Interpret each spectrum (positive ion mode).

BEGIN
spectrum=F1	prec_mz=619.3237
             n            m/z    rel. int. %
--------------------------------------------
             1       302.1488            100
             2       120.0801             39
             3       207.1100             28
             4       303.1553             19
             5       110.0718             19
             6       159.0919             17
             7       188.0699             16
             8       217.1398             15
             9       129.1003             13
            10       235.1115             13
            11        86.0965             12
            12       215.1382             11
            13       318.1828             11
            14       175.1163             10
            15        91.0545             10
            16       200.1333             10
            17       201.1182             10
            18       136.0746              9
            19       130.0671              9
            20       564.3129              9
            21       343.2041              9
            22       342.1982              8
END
By mass alone: 120.0801 C8H10N+, 91.0545 C7H7+, 86.0965 C5H12N+. Commonly read as 120.0801 (phenylalanine immonium), though other structures fit. No confident formula. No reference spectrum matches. Eluted at 4.5 min.

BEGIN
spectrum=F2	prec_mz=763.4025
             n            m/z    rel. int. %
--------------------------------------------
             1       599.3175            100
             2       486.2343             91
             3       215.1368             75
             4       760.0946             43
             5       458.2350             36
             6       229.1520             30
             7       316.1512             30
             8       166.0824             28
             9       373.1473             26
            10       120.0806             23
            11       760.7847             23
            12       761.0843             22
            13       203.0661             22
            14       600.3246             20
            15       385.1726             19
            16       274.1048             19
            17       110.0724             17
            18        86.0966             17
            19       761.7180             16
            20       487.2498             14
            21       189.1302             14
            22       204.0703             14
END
By mass alone: 120.0806 C8H10N+, 86.0966 C5H12N+. Commonly read as 120.0806 (phenylalanine immonium), 86.0966 (leucine or isoleucine immonium), though other structures fit. No confident formula. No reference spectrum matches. Eluted at 5.0 min.

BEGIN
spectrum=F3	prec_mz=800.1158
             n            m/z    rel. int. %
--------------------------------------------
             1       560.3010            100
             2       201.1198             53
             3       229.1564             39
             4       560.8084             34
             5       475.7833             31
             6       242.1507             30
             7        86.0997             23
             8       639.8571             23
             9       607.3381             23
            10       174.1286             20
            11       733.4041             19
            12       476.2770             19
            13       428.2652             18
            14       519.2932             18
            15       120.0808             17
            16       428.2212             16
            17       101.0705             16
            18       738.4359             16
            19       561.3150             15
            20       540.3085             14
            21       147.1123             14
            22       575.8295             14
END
By mass alone: 147.1123 C6H15N2O2+, 120.0808 C8H10N+, 101.0705 C4H9N2O+. Commonly read as 120.0808 (phenylalanine immonium), though other structures fit. No confident formula. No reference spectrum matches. Eluted at 5.1 min.

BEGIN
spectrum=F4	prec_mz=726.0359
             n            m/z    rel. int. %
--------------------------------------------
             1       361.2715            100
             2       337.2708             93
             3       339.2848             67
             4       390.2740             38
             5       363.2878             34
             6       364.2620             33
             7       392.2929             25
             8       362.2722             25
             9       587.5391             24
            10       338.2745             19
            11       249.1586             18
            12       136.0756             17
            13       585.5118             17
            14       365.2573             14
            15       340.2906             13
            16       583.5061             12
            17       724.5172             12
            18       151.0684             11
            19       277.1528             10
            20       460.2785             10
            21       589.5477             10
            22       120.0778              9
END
By mass alone: 136.0756 C8H10NO+. Commonly read as 136.0756 (tyrosine immonium), though other structures fit. No confident formula. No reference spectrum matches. Eluted at 6.3 min.

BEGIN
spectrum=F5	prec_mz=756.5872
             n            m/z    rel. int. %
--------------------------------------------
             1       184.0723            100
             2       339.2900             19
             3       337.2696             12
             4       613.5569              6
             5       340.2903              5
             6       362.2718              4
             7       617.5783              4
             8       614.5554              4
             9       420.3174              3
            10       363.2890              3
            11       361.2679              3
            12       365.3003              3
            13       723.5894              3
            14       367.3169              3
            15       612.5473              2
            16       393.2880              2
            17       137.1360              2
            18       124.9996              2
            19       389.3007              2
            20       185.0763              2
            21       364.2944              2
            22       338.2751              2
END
Ion formula probably C43H83NO7P+. The call may need more than this one scan. Estimated probability 0.61. Eluted at 7.5 min.

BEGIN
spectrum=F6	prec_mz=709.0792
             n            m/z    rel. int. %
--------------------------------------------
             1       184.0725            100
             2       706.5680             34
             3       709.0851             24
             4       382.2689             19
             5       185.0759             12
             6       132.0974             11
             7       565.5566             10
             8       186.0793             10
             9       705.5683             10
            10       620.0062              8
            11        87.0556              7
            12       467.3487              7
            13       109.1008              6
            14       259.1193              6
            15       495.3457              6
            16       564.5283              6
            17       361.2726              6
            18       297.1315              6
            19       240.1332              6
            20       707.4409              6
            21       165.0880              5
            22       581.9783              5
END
By mass alone: 109.1008 C8H13+, 87.0556 C3H7N2O+. No confident formula. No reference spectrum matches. Eluted at 8.0 min.

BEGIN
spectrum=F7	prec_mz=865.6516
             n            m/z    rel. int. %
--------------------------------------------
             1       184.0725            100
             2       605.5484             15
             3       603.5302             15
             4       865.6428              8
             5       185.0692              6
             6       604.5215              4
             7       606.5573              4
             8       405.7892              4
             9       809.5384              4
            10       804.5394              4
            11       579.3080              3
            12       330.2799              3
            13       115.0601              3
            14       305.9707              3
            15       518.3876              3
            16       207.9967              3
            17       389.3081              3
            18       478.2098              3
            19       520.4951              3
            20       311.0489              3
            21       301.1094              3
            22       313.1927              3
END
A weak lead: PC 42:5, C50H90NO8P, [M+H]+. What was isolated is the M+1 isotope of that ion. Estimated probability 0.58. Eluted at 9.5 min.

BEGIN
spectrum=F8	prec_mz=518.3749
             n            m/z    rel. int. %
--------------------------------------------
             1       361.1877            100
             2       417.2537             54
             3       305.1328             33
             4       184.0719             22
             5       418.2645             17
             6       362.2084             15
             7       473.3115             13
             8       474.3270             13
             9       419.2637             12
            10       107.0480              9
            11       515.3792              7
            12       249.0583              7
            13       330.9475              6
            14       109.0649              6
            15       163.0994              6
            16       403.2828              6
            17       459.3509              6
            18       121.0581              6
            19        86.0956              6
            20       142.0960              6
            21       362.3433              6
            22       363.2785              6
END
By mass alone: 109.0649 C7H9O+, 86.0956 C5H12N+. No confident formula. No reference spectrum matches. Eluted at 9.8 min.

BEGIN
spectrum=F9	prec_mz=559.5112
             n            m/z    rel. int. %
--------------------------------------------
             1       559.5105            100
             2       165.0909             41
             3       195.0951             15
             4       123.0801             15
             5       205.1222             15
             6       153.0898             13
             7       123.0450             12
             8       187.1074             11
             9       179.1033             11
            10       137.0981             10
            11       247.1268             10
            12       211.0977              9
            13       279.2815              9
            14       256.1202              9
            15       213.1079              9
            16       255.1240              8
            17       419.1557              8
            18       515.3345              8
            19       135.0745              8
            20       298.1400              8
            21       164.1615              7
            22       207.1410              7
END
By mass alone: 165.0909 C10H13O2+, 123.0801 C8H11O+. No confident formula. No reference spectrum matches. Eluted at 11.5 min.

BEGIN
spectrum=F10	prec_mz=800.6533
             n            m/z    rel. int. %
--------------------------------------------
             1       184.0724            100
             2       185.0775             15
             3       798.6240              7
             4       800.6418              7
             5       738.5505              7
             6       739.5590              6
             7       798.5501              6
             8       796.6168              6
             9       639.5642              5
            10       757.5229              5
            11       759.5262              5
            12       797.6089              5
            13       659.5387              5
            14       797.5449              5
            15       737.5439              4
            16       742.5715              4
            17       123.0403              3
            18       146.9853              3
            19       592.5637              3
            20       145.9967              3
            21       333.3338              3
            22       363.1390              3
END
Likely the lipid PC O-38:2 (C46H90NO7P, [M+H]+). This scan alone may not settle the call. Estimated probability 0.75. Eluted at 12.8 min.

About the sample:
Sample origin: Homo sapiens
MS platform: maXis
Study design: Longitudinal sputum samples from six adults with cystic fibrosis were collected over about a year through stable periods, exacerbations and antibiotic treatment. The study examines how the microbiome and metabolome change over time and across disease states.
Run details: material: sputum; method: Bruker maXis Impact II, C18 reversed-phase LC-MS/MS; clinical group: cystic fibrosis; extract: ethyl acetate and methanol
Dataset: Longitudinal CF Sputum Samples
MassIVE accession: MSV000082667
